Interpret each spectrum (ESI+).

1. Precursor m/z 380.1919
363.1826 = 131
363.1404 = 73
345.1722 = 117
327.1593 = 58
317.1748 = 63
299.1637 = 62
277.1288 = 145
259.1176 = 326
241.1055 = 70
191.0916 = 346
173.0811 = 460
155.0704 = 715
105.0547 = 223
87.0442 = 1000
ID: [M+NH4]+ of C16H26O9, probably CC(O)CC(=O)OC(C)CC(=O)OC(C)CC(=O)OC(C)CC(=O)O. RT = 6.3 min.
Assigned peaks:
- 87.0442 C4H7O2+
- 105.0547 C4H9O3+
- 155.0704 C8H11O3+
- 173.0811 C8H13O4+
- 191.0916 C8H15O5+
- 259.1176 C12H19O6+
- 277.1288 C12H21O7+
Ranked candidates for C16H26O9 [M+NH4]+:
- CC(O)CC(=O)OC(C)CC(=O)OC(C)CC(=O)OC(C)CC(=O)O: 70%
- other: 30%

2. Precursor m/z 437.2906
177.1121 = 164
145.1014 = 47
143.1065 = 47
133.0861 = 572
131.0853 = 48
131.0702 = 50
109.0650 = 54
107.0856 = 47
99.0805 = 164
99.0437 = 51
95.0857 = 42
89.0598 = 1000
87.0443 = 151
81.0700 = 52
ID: Candidate ion formulas, none certain: C25H41O6+ (score 0.76, explains 90%). Under C25H41O6+: fragment formulas: 145.1014 C11H13+, 143.1065 C8H15O2+, 131.0853 C10H11+, 131.0702 C6H11O3+, 109.0650 C7H9O+, 107.0856 C8H11+, 99.0805 C6H11O+, 99.0437 C5H7O2+, 95.0857 C7H11+, 87.0443 C4H7O2+, 81.0700 C6H9+. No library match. RT = 6.0 min

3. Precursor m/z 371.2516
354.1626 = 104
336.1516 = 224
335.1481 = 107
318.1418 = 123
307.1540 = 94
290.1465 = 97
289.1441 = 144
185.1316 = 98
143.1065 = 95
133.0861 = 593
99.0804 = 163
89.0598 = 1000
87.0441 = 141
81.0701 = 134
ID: Fragments with one fitting formula: 143.1065 C8H15O2+, 133.0861 C6H13O3+, 99.0804 C6H11O+, 89.0598 C4H9O2+, 87.0441 C4H7O2+, 81.0701 C6H9+. No formula scored well. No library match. RT = 5.9 min

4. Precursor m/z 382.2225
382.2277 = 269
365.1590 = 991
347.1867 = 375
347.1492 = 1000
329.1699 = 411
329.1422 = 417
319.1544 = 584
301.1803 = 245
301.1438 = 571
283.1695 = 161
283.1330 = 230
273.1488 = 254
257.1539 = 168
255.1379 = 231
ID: Likely formula C20H28O6 ([M+NH4]+, ion C20H32NO6+). RT = 6.1 min.
Assigned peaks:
- 255.1379 C17H19O2+
- 257.1539 C17H21O2+
- 273.1488 C17H21O3+
- 283.1330 C18H19O3+
- 283.1695 C19H23O2+
- 301.1438 C18H21O4+
- 301.1803 C19H25O3+
- 319.1544 C18H23O5+
- 347.1867 C20H27O5+

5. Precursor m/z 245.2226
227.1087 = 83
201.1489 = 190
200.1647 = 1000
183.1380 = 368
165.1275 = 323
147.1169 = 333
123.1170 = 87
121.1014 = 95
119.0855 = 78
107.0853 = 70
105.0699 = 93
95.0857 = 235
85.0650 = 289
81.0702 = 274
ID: Neutral losses: C2H7N to 200.1647. Fragments with one fitting formula: 123.1170 C9H15+, 95.0857 C7H11+, 85.0650 C5H9O+, 81.0702 C6H9+. Candidate ion formulas, none certain: C13H29N2O2+ (score 0.13, explains 63%). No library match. RT = 6.5 min

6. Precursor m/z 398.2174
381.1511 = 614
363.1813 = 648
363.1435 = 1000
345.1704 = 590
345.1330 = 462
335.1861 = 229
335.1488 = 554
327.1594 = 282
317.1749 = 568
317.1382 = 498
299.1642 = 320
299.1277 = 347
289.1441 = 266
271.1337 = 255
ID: Likely formula C20H28O7 ([M+NH4]+, ion C20H32NO7+). RT = 6.0 min.
Assigned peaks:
- 271.1337 C17H19O3+
- 289.1441 C17H21O4+
- 299.1277 C18H19O4+
- 299.1642 C19H23O3+
- 317.1382 C18H21O5+
- 317.1749 C19H25O4+
- 327.1594 C20H23O4+
- 335.1488 C18H23O6+
- 335.1861 C19H27O5+
- 345.1704 C20H25O5+
- 363.1813 C20H27O6+

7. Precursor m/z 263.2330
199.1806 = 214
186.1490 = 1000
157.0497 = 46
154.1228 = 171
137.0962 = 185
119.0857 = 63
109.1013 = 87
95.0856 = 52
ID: Candidate ion formulas, none certain: C13H31N2O3+ (score 0.50, explains 74%). Top candidate: [M+H]+ of C13H30N2O3. Under C13H31N2O3+: assigned ions: 199.1806 C11H23N2O+, 186.1490 C10H20NO2+, 137.0962 C9H13O+, 119.0857 C9H11+, 109.1013 C8H13+, 95.0856 C7H11+. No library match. RT = 5.9 min

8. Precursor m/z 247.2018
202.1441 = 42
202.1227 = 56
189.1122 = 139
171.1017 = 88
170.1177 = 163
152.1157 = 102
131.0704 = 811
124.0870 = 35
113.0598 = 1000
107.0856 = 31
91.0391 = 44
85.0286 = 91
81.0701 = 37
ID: Fragments with one fitting formula: 131.0704 C6H11O3+. Candidate ion formulas, none certain: C12H27N2O3+ (score 0.45, explains 63%). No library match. RT = 5.7 min

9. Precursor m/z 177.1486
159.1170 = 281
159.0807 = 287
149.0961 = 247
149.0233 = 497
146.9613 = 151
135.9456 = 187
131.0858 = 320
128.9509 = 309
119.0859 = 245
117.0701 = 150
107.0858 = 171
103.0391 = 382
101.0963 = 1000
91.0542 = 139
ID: Likely formula C9H20O3 ([M+H]+, ion C9H21O3+). Some main peaks are unassigned, so the spectrum may be mixed. RT = 5.7 min

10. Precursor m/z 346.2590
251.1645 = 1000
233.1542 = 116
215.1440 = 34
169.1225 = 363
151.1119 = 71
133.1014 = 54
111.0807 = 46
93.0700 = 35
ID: Likely formula C18H32O5 ([M+NH4]+, ion C18H36NO5+). RT = 6.5 min.
Assigned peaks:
- 111.0807 C7H11O+
- 133.1014 C10H13+
- 151.1119 C10H15O+
- 169.1225 C10H17O2+
- 233.1542 C15H21O2+
- 251.1645 C15H23O3+

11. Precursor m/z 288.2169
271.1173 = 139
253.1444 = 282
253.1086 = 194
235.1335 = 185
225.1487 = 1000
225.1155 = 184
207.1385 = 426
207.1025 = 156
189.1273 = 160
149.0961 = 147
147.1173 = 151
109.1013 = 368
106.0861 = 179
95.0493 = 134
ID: Likely formula C15H26O4 ([M+NH4]+, ion C15H30NO4+). RT = 5.4 min.
Assigned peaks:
- 95.0493 C6H7O+
- 109.1013 C8H13+
- 147.1173 C11H15+
- 149.0961 C10H13O+
- 189.1273 C13H17O+
- 207.1385 C13H19O2+
- 225.1487 C13H21O3+

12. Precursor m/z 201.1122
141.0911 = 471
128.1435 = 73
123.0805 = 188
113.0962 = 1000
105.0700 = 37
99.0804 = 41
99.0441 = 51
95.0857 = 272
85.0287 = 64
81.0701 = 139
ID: Likely formula C10H16O4 ([M+H]+, ion C10H17O4+). RT = 6.2 min.
Assigned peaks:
- 81.0701 C6H9+
- 85.0287 C4H5O2+
- 95.0857 C7H11+
- 99.0441 C5H7O2+
- 99.0804 C6H11O+
- 113.0962 C7H13O+
- 123.0805 C8H11O+
- 141.0911 C8H13O2+

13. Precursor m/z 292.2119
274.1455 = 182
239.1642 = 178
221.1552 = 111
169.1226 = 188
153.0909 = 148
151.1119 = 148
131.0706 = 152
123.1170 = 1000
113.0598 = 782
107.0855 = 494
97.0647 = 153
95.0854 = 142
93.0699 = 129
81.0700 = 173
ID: Ion formula probably C14H30NO5+. RT = 6.1 min.
Assigned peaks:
- 81.0700 C6H9+
- 93.0699 C7H9+
- 95.0854 C7H11+
- 97.0647 C6H9O+
- 107.0855 C8H11+
- 113.0598 C6H9O2+
- 123.1170 C9H15+
- 131.0706 C6H11O3+
- 151.1119 C10H15O+
- 153.0909 C9H13O2+
- 239.1642 C14H23O3+

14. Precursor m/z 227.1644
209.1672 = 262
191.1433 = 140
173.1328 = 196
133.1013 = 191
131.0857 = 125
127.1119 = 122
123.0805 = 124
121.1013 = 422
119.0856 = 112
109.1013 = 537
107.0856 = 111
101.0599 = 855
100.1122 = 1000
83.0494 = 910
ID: Likely formula C13H22O3 ([M+H]+, ion C13H23O3+). RT = 6.4 min.
Assigned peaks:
- 83.0494 C5H7O+
- 101.0599 C5H9O2+
- 107.0856 C8H11+
- 109.1013 C8H13+
- 119.0856 C9H11+
- 121.1013 C9H13+
- 123.0805 C8H11O+
- 127.1119 C8H15O+
- 131.0857 C10H11+
- 133.1013 C10H13+
- 173.1328 C13H17+
- 191.1433 C13H19O+

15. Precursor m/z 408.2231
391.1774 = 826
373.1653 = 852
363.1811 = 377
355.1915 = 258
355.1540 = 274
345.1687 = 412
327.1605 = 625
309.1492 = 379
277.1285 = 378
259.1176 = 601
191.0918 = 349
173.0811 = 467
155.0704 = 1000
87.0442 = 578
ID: Composition C18H34NO9+; not identified further. This scan alone may not settle the call. RT = 6.3 min

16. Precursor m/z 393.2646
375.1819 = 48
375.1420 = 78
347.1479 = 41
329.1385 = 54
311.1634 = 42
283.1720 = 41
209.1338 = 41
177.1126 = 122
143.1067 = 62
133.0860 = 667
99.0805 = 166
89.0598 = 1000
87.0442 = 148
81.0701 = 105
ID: Fragments with one fitting formula: 143.1067 C8H15O2+, 133.0860 C6H13O3+, 99.0805 C6H11O+, 89.0598 C4H9O2+, 87.0442 C4H7O2+, 81.0701 C6H9+. Candidate ion formulas, none certain: C23H37O5+ (score 0.42, explains 66%). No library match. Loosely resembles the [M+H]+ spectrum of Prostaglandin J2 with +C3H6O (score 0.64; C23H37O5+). RT = 5.9 min

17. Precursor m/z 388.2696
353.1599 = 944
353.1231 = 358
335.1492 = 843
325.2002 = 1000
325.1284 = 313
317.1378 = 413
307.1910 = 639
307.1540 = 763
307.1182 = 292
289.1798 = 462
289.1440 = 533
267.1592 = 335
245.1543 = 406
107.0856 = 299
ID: Ion formula probably C20H38NO6+. This scan alone may not settle the call. RT = 5.6 min

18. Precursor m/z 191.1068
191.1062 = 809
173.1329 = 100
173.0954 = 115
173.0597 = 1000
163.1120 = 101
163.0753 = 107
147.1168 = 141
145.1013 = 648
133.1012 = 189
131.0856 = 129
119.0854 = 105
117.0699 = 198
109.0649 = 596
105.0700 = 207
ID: Composition C12H15O2+; not identified further. RT = 6.2 min.
Assigned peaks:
- 105.0700 C8H9+
- 109.0649 C7H9O+
- 117.0699 C9H9+
- 119.0854 C9H11+
- 131.0856 C10H11+
- 133.1012 C10H13+
- 145.1013 C11H13+
- 147.1168 C11H15+
- 163.0753 C10H11O2+
- 163.1120 C11H15O+
- 173.0954 C12H13O+
- 191.1062 C12H15O2+ precursor

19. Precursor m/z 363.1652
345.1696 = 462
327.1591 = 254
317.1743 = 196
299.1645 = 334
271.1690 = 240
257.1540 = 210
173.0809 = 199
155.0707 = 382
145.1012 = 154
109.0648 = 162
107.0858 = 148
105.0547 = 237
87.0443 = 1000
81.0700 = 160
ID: Tentatively CC(O)CC(=O)OC(C)CC(=O)OC(C)CC(=O)OC(C)CC(=O)O or a related isomer (C16H26O9, [M+H]+). RT = 6.4 min.
Assigned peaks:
- 81.0700 C6H9+
- 87.0443 C4H7O2+
- 105.0547 C4H9O3+
- 107.0858 C8H11+
- 109.0648 C7H9O+
- 145.1012 C11H13+
- 155.0707 C8H11O3+
- 173.0809 C8H13O4+
Ranked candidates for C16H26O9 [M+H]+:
- CC(O)CC(=O)OC(C)CC(=O)OC(C)CC(=O)OC(C)CC(=O)O: 35%
- other: 65%

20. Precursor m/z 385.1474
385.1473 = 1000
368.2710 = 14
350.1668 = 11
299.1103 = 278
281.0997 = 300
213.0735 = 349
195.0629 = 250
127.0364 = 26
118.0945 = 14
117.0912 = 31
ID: [M+Na]+ of C16H26O9, probably CC(O)CC(=O)OC(C)CC(=O)OC(C)CC(=O)OC(C)CC(=O)O. RT = 6.3 min.
Assigned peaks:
- 117.0912 C6H13O2+
- 127.0364 C4H8NaO3+
- 195.0629 C8H12NaO4+
- 213.0735 C8H14NaO5+
- 281.0997 C12H18NaO6+
- 299.1103 C12H20NaO7+
- 385.1473 C16H26NaO9+ precursor
Ranked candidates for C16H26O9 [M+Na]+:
- CC(O)CC(=O)OC(C)CC(=O)OC(C)CC(=O)OC(C)CC(=O)O: 78%
- other: 22%

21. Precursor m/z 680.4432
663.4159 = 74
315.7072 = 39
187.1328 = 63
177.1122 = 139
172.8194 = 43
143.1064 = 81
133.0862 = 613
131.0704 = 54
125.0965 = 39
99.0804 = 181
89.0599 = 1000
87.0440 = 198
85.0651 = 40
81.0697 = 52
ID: Tentatively OCCOCCOCCOCCOCCOCCOCCCCOCCOCCOCCOCCOCCOCCOCCO or a related isomer (C30H62O15, [M+NH4]+). RT = 5.7 min.
Assigned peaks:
- 81.0697 C6H9+
- 85.0651 C5H9O+
- 87.0440 C4H7O2+
- 89.0599 C4H9O2+
- 99.0804 C6H11O+
- 131.0704 C6H11O3+
- 133.0862 C6H13O3+
- 143.1064 C8H15O2+
- 177.1122 C8H17O4+
- 187.1328 C10H19O3+
- 663.4159 C30H63O15+
Ranked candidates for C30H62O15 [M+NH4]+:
- CCOCCOCCOCCOCCOCCOCCOCCOCCOCCOCCOCCOCCOCCOCCO: 30%
- OCCOCCOCCOCCOCCOCCOCCCCOCCOCCOCCOCCOCCOCCOCCO: 17%
- other: 53%

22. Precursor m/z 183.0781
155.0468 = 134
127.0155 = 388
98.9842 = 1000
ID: Likely Triethyl phosphate, CCOP(=O)(OCC)OCC or a close isomer (C6H15O4P, [M+H]+). Class: Organic phosphoric acids and derivatives. RT = 5.5 min.
Assigned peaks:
- 98.9842 H4O4P+
- 127.0155 C2H8O4P+
- 155.0468 C4H12O4P+
Ranked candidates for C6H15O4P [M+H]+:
- Triethyl phosphate, CCOP(=O)(OCC)OCC: 49%
- other: 51%

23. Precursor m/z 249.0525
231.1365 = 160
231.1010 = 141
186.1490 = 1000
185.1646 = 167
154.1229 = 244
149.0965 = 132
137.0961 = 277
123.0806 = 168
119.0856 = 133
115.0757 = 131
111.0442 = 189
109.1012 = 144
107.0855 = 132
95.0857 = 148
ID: Ion formula probably C11H14KO4+. Another ion of the same compound would help confirm this. RT = 5.9 min

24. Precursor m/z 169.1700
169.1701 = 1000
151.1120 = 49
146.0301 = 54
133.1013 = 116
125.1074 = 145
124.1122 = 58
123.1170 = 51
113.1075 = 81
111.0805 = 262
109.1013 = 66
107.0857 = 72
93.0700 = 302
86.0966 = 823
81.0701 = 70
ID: Likely formula C10H20N2 ([M+H]+, ion C10H21N2+). RT = 6.5 min.
Assigned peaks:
- 81.0701 C6H9+
- 86.0966 C5H12N+
- 109.1013 C8H13+
- 113.1075 C6H13N2+
- 123.1170 C9H15+
- 124.1122 C8H14N+
- 125.1074 C7H13N2+
- 169.1701 C10H21N2+ precursor

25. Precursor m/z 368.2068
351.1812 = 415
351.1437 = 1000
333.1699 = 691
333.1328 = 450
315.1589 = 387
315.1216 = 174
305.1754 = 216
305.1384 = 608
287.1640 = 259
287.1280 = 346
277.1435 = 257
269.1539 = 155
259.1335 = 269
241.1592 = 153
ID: Likely formula C19H26O6 ([M+NH4]+, ion C19H30NO6+). RT = 6.0 min.
Assigned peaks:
- 241.1592 C17H21O+
- 259.1335 C16H19O3+
- 269.1539 C18H21O2+
- 277.1435 C16H21O4+
- 287.1280 C17H19O4+
- 287.1640 C18H23O3+
- 305.1384 C17H21O5+
- 305.1754 C18H25O4+
- 315.1589 C19H23O4+
- 333.1699 C19H25O5+
- 351.1812 C19H27O6+

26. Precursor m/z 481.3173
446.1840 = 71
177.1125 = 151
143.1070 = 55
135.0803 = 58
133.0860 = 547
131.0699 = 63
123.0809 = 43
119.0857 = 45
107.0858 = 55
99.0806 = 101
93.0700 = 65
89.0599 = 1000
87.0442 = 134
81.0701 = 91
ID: Fragments with one fitting formula: 143.1070 C8H15O2+, 135.0803 C9H11O+, 133.0860 C6H13O3+, 131.0699 C6H11O3+, 107.0858 C8H11+, 99.0806 C6H11O+, 93.0700 C7H9+, 89.0599 C4H9O2+, 87.0442 C4H7O2+, 81.0701 C6H9+. Candidate ion formulas, none certain: C27H45O7+ (score 0.35, explains 80%). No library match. RT = 6.3 min

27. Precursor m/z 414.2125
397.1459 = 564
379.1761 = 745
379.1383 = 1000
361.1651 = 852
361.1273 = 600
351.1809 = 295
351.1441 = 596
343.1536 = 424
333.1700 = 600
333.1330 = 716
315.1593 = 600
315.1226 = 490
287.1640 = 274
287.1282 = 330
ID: Likely formula C20H28O8 ([M+NH4]+, ion C20H32NO8+). RT = 5.4 min.
Assigned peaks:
- 287.1282 C17H19O4+
- 287.1640 C18H23O3+
- 315.1226 C18H19O5+
- 315.1593 C19H23O4+
- 333.1330 C18H21O6+
- 333.1700 C19H25O5+
- 343.1536 C20H23O5+
- 351.1441 C18H23O7+
- 351.1809 C19H27O6+
- 361.1651 C20H25O6+
- 379.1761 C20H27O7+

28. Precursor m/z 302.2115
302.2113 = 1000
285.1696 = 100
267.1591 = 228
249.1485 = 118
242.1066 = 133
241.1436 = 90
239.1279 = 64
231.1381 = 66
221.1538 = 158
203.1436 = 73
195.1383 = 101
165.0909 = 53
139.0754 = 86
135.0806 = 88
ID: Ion formula probably C19H28NO2+. This scan alone may not settle the call. RT = 5.9 min

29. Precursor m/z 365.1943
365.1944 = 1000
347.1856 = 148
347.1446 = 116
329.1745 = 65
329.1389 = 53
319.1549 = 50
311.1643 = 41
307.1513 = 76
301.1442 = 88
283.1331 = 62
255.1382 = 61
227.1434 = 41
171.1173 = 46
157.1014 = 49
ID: Likely formula C18H30O6 ([M+Na]+, ion C18H30NaO6+). This scan alone may not settle the call. RT = 5.7 min.
Assigned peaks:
- 157.1014 C12H13+
- 171.1173 C13H15+
- 227.1434 C16H19O+
- 255.1382 C17H19O2+
- 307.1513 C15H24NaO5+
- 365.1944 C18H30NaO6+ precursor

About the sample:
Source given for the study: environmental samples
Mass spectrometer: Q Exactive
Sample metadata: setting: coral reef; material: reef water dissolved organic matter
Dataset: Moorea2021 Diel PearlJam Recharge
Accession: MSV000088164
